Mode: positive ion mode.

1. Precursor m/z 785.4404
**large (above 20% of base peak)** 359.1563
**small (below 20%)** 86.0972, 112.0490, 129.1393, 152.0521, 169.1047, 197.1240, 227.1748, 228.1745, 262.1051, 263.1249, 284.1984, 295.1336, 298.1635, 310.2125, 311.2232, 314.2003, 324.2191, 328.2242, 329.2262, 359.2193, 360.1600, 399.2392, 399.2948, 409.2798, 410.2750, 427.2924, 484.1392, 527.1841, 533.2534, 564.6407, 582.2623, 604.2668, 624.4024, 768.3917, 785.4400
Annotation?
Small ions: 129.1393 C7H17N2+, 86.0972 C5H12N+. Retention time: 3.4 min.

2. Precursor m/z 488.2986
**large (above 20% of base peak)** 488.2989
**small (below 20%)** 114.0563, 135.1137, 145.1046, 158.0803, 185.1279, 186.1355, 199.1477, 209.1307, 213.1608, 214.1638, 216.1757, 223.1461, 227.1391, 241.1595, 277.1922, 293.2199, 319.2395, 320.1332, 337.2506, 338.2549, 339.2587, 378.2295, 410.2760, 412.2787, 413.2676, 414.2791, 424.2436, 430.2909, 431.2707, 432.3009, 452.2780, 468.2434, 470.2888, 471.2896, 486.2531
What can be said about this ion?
Tentatively glycocholic acid, CC(CCC(=O)NCC(=O)O)C1CCC2C3C(O)CC4CC(O)CCC4(C)C3CC(O)C12C (C26H43NO6, [M+Na]+). Likely class: Steroids and steroid derivatives. (p = 0.61). Retention time: 5.1 min.
Possible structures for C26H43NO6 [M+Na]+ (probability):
- glycocholic acid, CC(CCC(=O)NCC(=O)O)C1CCC2C3C(O)CC4CC(O)CCC4(C)C3CC(O)C12C (61%)
- CC(CCC(=O)NCC(=O)O)C1CCC2C3(O)CCC4CC(O)CCC4(C)C3CC(O)C12C (7%)
- CC(CCC(=O)NCC(=O)O)C1CCC2C3CC(O)C4CC(O)CCC4(C)C3CC(O)C12C (5%)
- not listed (27%)
Annotated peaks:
- 488.2989: C26H43NNaO6+ precursor
- 470.2888: C26H41NNaO5+ loss of H2O
- 430.2909: C24H41NNaO4+ loss of C2H2O2
- 378.2295: C21H32NO5+
- 338.2549: C16H36NO6+
- 241.1595: C17H21O+
- 227.1391: C14H20NaO+
- 216.1757: C15H22N+
- 199.1477: C15H19+
- 158.0803: C7H12NO3+

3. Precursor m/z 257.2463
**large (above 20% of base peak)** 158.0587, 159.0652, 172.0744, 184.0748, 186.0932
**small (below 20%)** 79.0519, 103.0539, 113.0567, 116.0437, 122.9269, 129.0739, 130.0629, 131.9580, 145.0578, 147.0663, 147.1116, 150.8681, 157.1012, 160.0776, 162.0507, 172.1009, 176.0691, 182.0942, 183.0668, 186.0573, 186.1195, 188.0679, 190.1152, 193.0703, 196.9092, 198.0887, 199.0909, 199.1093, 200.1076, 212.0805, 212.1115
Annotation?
No annotation. Retention time: 5.4 min.

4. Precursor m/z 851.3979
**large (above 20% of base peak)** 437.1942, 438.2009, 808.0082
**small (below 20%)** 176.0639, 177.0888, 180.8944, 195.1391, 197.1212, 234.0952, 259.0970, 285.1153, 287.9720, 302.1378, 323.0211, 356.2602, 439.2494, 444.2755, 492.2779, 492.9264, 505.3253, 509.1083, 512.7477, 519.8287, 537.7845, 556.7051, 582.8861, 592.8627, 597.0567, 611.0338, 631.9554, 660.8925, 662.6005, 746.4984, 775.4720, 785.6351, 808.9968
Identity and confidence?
Tentative composition C48H60NaO12+. This scan alone may not settle the call. Retention time: 5.4 min.

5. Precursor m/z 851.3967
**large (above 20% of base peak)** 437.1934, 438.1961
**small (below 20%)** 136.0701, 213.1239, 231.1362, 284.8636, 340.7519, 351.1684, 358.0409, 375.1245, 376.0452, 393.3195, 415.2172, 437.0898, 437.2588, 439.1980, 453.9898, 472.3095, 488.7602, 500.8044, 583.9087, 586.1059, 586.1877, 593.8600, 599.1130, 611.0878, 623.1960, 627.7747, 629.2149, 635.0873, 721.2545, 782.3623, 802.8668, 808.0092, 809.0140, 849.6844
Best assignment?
Tentative composition C48H60NaO12+. This scan alone may not settle the call. (p = 0.72). Retention time: 5.7 min.
Annotated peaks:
- 599.1130: C30H24NaO12+
- 415.2172: C17H35O11+
- 393.3195: C21H45O6+
- 213.1239: C13H18NaO+

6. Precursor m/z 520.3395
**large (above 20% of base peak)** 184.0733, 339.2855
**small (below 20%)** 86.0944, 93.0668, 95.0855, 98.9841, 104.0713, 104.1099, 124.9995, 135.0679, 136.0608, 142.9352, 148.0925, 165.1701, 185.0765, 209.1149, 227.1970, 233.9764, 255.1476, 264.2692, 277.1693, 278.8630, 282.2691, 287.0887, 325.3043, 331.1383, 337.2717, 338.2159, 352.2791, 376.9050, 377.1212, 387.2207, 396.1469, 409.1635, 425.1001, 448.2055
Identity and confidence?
C26H51NO7P+; most likely C26H50NO7P as [M+H]+. No structure assigned. Retention time: 6.0 min.

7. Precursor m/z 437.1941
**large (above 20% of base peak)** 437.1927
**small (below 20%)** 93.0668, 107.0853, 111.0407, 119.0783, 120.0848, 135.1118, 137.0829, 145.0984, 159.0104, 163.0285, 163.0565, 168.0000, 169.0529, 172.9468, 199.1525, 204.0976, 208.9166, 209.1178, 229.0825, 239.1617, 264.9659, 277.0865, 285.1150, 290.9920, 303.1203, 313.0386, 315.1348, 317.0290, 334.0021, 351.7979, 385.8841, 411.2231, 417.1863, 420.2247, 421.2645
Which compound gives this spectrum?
Tentative composition C24H30NaO6+. This scan alone may not settle the call. Retention time: 6.2 min.

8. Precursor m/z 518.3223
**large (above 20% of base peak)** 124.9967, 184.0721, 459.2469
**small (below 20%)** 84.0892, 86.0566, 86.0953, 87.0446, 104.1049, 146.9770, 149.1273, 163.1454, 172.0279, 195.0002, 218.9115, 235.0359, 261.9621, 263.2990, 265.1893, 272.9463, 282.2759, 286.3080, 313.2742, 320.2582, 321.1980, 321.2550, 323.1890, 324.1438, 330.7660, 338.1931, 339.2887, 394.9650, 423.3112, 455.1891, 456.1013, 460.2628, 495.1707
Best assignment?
Composition C24H50NNaO7P+; not identified further. This scan alone may not settle the call. Retention time: 6.7 min.

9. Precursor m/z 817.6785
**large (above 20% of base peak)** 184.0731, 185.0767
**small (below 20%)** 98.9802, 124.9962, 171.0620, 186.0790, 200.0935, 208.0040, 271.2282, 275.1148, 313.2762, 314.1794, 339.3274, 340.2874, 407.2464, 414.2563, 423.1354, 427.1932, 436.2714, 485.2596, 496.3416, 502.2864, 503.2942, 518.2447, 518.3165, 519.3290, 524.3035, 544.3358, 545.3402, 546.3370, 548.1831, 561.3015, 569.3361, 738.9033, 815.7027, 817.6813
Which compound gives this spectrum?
Probably PC O-38:2, C46H90NO7P, as [M+NH4]+. (p = 0.74). Retention time: 6.8 min.
Annotated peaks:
- 817.6813: C46H94N2O7P+ precursor
- 496.3416: C24H51NO7P+
- 339.3274: C22H43O2+
- 275.1148: C11H20N2O4P+

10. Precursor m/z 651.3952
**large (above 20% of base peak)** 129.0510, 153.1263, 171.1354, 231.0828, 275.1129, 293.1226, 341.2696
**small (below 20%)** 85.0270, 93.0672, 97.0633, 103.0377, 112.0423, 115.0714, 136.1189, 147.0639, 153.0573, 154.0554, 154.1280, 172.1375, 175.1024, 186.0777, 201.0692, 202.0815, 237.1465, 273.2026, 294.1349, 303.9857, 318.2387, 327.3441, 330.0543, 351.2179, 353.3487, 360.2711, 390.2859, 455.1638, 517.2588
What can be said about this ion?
Tentative composition C32H59O13+. This scan alone may not settle the call. Some main peaks are unassigned, so the spectrum may be mixed. Retention time: 6.9 min.

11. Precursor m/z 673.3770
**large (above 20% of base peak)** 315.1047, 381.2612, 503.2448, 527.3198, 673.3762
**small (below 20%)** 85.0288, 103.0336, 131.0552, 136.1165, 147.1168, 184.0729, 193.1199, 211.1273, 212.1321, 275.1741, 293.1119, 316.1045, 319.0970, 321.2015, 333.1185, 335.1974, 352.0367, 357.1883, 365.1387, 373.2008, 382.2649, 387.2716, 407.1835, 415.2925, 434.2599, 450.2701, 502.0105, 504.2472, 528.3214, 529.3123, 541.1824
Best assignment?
Tentatively Rha-Rha-C10-C10, CCCCCCCC(CC(=O)O)OC(=O)CC(CCCCCCC)OC1OC(C)C(O)C(O)C1OC1OC(C)C(O)C(O)C1O or a related isomer (C32H58O13, [M+Na]+). Likely class: Fatty Acyls. (p = 0.61). Retention time: 7.0 min.
Possible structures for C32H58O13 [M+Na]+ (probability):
- Rha-Rha-C10-C10, CCCCCCCC(CC(=O)O)OC(=O)CC(CCCCCCC)OC1OC(C)C(O)C(O)C1OC1OC(C)C(O)C(O)C1O (61%)
- CCCCCCCC(CC(=O)O)OC(=O)CC(CCCCCCC)OC1OC(C)C(O)C(OC2OC(C)C(O)C(O)C2O)C1O (6%)
- CCCCCCCC(CC(=O)O)OC(=O)CC(CCCCCCC)OC1(OC2OC(C)C(O)C(O)C2O)COC(C)C(O)C1O (5%)
- CCCCCC(C)C(CC(=O)O)OC(=O)CC(OC1OC(C)C(O)C(O)C1OC1OC(C)C(O)C(O)C1O)C(C)CCCCC (4%)
- not listed (24%)
Annotated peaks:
- 673.3762: C32H58NaO13+ precursor
- 365.1387: C22H21O5+
- 333.1185: C14H21O9+
- 321.2015: C17H30NaO4+
- 319.0970: C20H15O4+
- 315.1047: C12H20NaO8+
- 193.1199: C10H18NaO2+
- 147.1168: C11H15+
- 85.0288: C4H5O2+

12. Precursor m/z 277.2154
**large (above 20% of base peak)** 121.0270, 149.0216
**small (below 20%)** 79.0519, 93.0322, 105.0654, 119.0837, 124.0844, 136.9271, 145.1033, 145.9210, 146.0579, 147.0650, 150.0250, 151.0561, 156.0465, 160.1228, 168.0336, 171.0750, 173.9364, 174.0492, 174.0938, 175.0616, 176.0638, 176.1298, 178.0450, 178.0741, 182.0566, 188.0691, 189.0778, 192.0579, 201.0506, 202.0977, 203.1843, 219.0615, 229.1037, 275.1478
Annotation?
Tentative composition C18H29O2+. Some main peaks are unassigned, so the spectrum may be mixed. Retention time: 7.2 min.

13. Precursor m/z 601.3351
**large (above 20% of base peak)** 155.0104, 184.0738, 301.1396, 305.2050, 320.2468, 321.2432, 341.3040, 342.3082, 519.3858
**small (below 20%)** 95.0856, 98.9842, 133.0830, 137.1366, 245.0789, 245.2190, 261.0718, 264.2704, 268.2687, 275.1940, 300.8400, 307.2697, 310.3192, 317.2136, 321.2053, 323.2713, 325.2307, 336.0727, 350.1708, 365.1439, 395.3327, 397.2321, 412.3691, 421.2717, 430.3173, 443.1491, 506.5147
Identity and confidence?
Tentatively the lipid LPI 18:0 (C27H53O12P, [M+H]+). (p = 0.57). Retention time: 7.2 min.
Annotated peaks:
- 421.2717: C21H42O6P+
- 397.2321: C18H38O7P+
- 341.3040: C21H41O3+
- 321.2432: C20H33O3+
- 321.2053: C19H29O4+
- 301.1396: C11H26O7P+
- 261.0718: C7H18O8P+
- 155.0104: C3H8O5P+
- 98.9842: H4O4P+
- 95.0856: C7H11+

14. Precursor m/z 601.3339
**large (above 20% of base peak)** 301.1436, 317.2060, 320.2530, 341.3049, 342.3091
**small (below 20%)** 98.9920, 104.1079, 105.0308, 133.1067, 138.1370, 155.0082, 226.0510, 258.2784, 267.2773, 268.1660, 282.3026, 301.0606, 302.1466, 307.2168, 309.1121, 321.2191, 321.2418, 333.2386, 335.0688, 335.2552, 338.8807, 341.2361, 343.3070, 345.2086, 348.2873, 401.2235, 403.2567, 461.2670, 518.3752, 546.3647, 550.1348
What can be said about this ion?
Tentative composition C27H54O12P+. This scan alone may not settle the call. Retention time: 7.3 min.

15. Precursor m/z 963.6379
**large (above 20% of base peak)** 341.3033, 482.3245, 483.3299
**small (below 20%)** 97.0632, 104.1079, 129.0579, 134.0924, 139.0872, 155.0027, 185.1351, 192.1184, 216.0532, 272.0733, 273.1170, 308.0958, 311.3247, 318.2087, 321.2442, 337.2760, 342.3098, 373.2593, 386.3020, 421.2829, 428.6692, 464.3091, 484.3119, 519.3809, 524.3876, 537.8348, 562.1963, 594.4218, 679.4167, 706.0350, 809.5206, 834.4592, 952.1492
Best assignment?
Tentative composition C46H97N2O14P2+. This scan alone may not settle the call. (p = 0.84). Retention time: 7.4 min.
Annotated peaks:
- 594.4218: C30H60NO10+
- 341.3033: C21H41O3+
- 155.0027: C3H9O3P2+
- 104.1079: C5H14NO+

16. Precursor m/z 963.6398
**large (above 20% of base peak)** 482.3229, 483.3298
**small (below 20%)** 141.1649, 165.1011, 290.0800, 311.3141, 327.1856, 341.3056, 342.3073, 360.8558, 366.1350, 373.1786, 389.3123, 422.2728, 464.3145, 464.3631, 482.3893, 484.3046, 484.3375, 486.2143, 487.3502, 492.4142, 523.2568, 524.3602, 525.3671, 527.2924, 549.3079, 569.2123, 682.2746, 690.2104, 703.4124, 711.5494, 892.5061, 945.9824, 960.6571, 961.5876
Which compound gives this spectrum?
Tentative composition C46H97N2O14P2+. This scan alone may not settle the call. (p = 0.78). Retention time: 7.5 min.
Annotated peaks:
- 569.2123: C20H43O14P2+
- 492.4142: C27H59NO4P+
- 484.3375: C23H51NO7P+
- 165.1011: C9H13N2O+

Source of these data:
Organism listed for the study: Pseudomonas aeruginosa group
Instrument: maXis
Sample: health: cystic fibrosis; setting: pH 5.5; material: sputum culture in artificial CF medium
Dataset: WinCF pH Experiments
